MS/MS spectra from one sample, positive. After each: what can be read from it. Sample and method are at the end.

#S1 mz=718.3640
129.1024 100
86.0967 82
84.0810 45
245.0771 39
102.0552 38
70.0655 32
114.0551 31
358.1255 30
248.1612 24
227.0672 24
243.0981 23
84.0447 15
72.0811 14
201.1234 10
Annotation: Ion formula probably C30H52N7O13+. Estimated probability 0.67. Eluted at 133 s.
Possible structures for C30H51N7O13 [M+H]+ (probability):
CCC(C)C(NC(=O)C(CC(=O)O)NC(=O)C(CCC(=O)O)NC(=O)C(C)NC(C)=O)C(=O)NC(CCCCN)C(=O)NC(C(=O)O)C(C)O (in silico) (0.11)
none of these (0.89)
Peak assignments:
70.0655 C4H8N+
72.0811 C4H10N+
84.0447 C4H6NO+
84.0810 C5H10N+
86.0967 C5H12N+
102.0552 C4H8NO2+
114.0551 C5H8NO2+
201.1234 C9H17N2O3+
245.0771 C9H13N2O6+

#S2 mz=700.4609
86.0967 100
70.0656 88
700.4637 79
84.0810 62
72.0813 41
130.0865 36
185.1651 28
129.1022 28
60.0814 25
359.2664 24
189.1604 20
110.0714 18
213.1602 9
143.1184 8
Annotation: Small ions: 143.1184 C7H15N2O+, 130.0865 C6H12NO2+, 110.0714 C5H8N3+, 86.0967 C5H12N+, 84.0810 C5H10N+, 72.0813 C4H10N+, 70.0656 C4H8N+, 60.0814 C3H10N+. Eluted at 134 s.

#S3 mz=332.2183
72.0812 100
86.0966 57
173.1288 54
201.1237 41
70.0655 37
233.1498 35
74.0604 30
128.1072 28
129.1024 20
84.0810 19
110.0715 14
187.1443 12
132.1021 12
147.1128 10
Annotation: Likely formula C15H29N3O5 ([M+H]+, ion C15H30N3O5+). Estimated probability 0.96. Eluted at 135 s.
Possible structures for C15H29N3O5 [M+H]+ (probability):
Leu-Thr-Val, CC(C)CC(N)C(=O)NC(C(=O)NC(C(=O)O)C(C)C)C(C)O (0.07)
Val-Thr-Leu, CC(C)CC(NC(=O)C(NC(=O)C(N)C(C)C)C(C)O)C(=O)O (0.07)
none of these (0.86)
Peak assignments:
70.0655 C4H8N+
72.0812 C4H10N+
74.0604 C3H8NO+
84.0810 C5H10N+
86.0966 C5H12N+
110.0715 C5H8N3+
128.1072 C7H14NO+
132.1021 C6H14NO2+
147.1128 C6H15N2O2+
173.1288 C8H17N2O2+
187.1443 C9H19N2O2+
201.1237 C9H17N2O3+
233.1498 C10H21N2O4+ (loss of C5H9NO)

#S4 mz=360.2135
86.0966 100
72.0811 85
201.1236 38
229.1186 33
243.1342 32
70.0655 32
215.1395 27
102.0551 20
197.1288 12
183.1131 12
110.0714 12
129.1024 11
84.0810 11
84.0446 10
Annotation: Likely formula C16H29N3O6 ([M+H]+, ion C16H30N3O6+). Estimated probability 0.99. Eluted at 135 s.
Possible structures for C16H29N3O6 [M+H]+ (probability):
Val-Glu-Ile, CCC(C)C(NC(=O)C(CCC(=O)O)NC(=O)C(N)C(C)C)C(=O)O (0.07)
Glu-Val-Ile, CCC(C)C(NC(=O)C(NC(=O)C(N)CCC(=O)O)C(C)C)C(=O)O (0.03)
none of these (0.90)
Peak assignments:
70.0655 C4H8N+
72.0811 C4H10N+
84.0446 C4H6NO+
84.0810 C5H10N+
86.0966 C5H12N+
102.0551 C4H8NO2+
110.0714 C5H8N3+
183.1131 C9H15N2O2+
197.1288 C10H17N2O2+
201.1236 C9H17N2O3+
215.1395 C10H19N2O3+
229.1186 C10H17N2O4+
243.1342 C11H19N2O4+

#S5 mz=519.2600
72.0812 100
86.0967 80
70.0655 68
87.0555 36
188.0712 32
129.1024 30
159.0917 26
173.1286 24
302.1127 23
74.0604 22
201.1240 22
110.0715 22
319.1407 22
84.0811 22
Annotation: Ion formula probably C21H39N6O7S+. This ion alone may not settle the call. Estimated probability 0.71. Eluted at 135 s.
Peak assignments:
70.0655 C4H8N+
72.0812 C4H10N+
74.0604 C3H8NO+
84.0811 C5H10N+
86.0967 C5H12N+
87.0555 C3H7N2O+
110.0715 C5H8N3+
159.0917 C10H11N2+
173.1286 C8H17N2O2+
188.0712 C11H10NO2+
201.1240 C9H17N2O3+
302.1127 C7H20N5O6S+
319.1407 C7H23N6O6S+

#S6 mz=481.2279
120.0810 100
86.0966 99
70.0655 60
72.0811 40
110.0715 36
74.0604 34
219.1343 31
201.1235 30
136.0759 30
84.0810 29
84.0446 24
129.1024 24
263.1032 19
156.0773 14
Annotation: Likely formula C22H32N4O8 ([M+H]+, ion C22H33N4O8+). A better scan would help confirm this. Estimated probability 0.82. Eluted at 135 s.
Possible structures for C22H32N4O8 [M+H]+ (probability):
CC(C)CC(NC(=O)C(N)CC(=O)O)C(=O)NC(Cc1ccc(O)cc1)C(=O)NC(C)C(=O)O (in silico) (0.07)
CCC(C)C(NC(=O)C(N)CC(=O)O)C(=O)NC(Cc1ccc(O)cc1)C(=O)NC(C)C(=O)O (in silico) (0.03)
none of these (0.90)
Peak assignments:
70.0655 C4H8N+
72.0811 C4H10N+
74.0604 C3H8NO+
84.0446 C4H6NO+
84.0810 C5H10N+
86.0966 C5H12N+
110.0715 C5H8N3+
120.0810 C8H10N+
136.0759 C8H10NO+
156.0773 C6H10N3O2+
201.1235 C9H17N2O3+
219.1343 C9H19N2O4+
263.1032 C13H15N2O4+

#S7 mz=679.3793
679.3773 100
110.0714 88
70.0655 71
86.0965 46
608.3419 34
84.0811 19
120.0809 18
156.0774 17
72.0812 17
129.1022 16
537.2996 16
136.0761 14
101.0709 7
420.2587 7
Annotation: Small ions: 136.0761 C8H10NO+, 120.0809 C8H10N+, 110.0714 C5H8N3+, 101.0709 C4H9N2O+, 86.0965 C5H12N+, 84.0811 C5H10N+, 72.0812 C4H10N+, 70.0655 C4H8N+. Eluted at 135 s.

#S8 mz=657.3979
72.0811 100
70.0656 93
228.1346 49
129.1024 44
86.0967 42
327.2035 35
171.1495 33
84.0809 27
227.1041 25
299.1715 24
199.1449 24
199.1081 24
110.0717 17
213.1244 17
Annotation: Small ions: 171.1495 C9H19N2O+, 86.0967 C5H12N+, 84.0809 C5H10N+, 72.0811 C4H10N+, 70.0656 C4H8N+. Eluted at 136 s.

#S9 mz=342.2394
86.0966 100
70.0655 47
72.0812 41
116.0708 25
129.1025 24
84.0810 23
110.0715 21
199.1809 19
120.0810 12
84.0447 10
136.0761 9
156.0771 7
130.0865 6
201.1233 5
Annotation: Tentatively Leu-Ile-Pro, CCC(C)C(NC(=O)C(N)CC(C)C)C(=O)N1CCCC1C(=O)O or a related isomer (C17H31N3O4, [M+H]+). Estimated probability 0.51. Eluted at 136 s.
Peak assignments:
70.0655 C4H8N+
72.0812 C4H10N+
84.0447 C4H6NO+
84.0810 C5H10N+
86.0966 C5H12N+
110.0715 C5H8N3+
116.0708 C5H10NO2+
120.0810 C8H10N+
130.0865 C6H12NO2+
136.0761 C8H10NO+
156.0771 C6H10N3O2+
199.1809 C11H23N2O+
201.1233 C9H17N2O3+

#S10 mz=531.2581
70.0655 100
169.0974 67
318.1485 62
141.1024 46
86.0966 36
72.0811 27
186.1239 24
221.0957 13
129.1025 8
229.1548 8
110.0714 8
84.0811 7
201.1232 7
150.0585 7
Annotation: Ion formula probably C22H39N6O7S+. Estimated probability 0.70. Eluted at 136 s.
Possible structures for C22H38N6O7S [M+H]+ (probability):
CSCCC(NC(=O)C(C)NC(=O)C1CCCN1C(=O)C(NC(=O)C(N)CC(N)=O)C(C)C)C(=O)O (in silico) (0.17)
none of these (0.83)
Peak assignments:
70.0655 C4H8N+
72.0811 C4H10N+
84.0811 C5H10N+
86.0966 C5H12N+
110.0714 C5H8N3+
141.1024 C7H13N2O+
150.0585 C5H12NO2S+
169.0974 C8H13N2O2+
186.1239 C8H16N3O2+
201.1232 C9H17N2O3+
229.1548 C11H21N2O3+

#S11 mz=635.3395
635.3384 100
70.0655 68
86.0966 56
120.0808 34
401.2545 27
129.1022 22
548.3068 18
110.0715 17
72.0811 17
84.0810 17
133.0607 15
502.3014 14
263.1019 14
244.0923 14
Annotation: Likely formula C28H48N6O9 ([M+Na]+, ion C28H48N6NaO9+). This ion alone may not settle the call. Estimated probability 0.81. Eluted at 137 s.
Peak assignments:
70.0655 C4H8N+
72.0811 C4H10N+
84.0810 C5H10N+
86.0966 C5H12N+
110.0715 C5H8N3+
120.0808 C8H10N+
133.0607 C4H9N2O3+
244.0923 C9H14N3O5+
635.3384 precursor

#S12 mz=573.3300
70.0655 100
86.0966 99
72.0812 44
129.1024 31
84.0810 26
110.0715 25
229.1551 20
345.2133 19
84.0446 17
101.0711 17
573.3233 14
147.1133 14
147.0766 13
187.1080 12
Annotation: Small ions: 147.1133 C6H15N2O2+, 147.0766 C5H11N2O3+, 110.0715 C5H8N3+, 101.0711 C4H9N2O+, 86.0966 C5H12N+, 84.0810 C5H10N+, 84.0446 C4H6NO+, 72.0812 C4H10N+, 70.0655 C4H8N+. Eluted at 137 s.

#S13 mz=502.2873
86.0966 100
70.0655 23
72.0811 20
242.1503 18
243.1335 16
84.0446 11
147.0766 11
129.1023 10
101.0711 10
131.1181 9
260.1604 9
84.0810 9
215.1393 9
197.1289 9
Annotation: Ion formula probably C22H40N5O8+. Estimated probability 0.68. Eluted at 137 s.
Peak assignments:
70.0655 C4H8N+
72.0811 C4H10N+
84.0446 C4H6NO+
84.0810 C5H10N+
86.0966 C5H12N+
101.0711 C4H9N2O+
131.1181 C6H15N2O+
147.0766 C5H11N2O3+
197.1289 C10H17N2O2+
215.1393 C10H19N2O3+
242.1503 C11H20N3O3+
243.1335 C11H19N2O4+
260.1604 C11H22N3O4+

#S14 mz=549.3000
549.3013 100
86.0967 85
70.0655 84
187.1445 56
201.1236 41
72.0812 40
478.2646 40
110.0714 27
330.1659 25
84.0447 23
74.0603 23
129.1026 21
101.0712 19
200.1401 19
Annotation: Small ions: 110.0714 C5H8N3+, 101.0712 C4H9N2O+, 86.0967 C5H12N+, 84.0447 C4H6NO+, 74.0603 C3H8NO+, 72.0812 C4H10N+, 70.0655 C4H8N+. Eluted at 138 s.

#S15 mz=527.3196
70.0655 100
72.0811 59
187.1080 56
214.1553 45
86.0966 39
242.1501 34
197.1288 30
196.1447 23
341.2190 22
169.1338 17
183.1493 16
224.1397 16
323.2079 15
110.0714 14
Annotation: Likely formula C24H42N6O7 ([M+H]+, ion C24H43N6O7+). Estimated probability 0.87. Eluted at 138 s.
Peak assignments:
70.0655 C4H8N+
72.0811 C4H10N+
86.0966 C5H12N+
110.0714 C5H8N3+
169.1338 C9H17N2O+
183.1493 C10H19N2O+
187.1080 C8H15N2O3+
196.1447 C10H18N3O+
197.1288 C10H17N2O2+
214.1553 C10H20N3O2+
224.1397 C11H18N3O2+
242.1501 C11H20N3O3+
341.2190 C16H29N4O4+

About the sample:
Sample origin: Mus musculus
MS platform: Q Exactive
Method: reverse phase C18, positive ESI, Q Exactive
Extract: methanol-water (1:1)
Material: jejunum
Study: ABX 3D Mouse Plates 1-16
Accession: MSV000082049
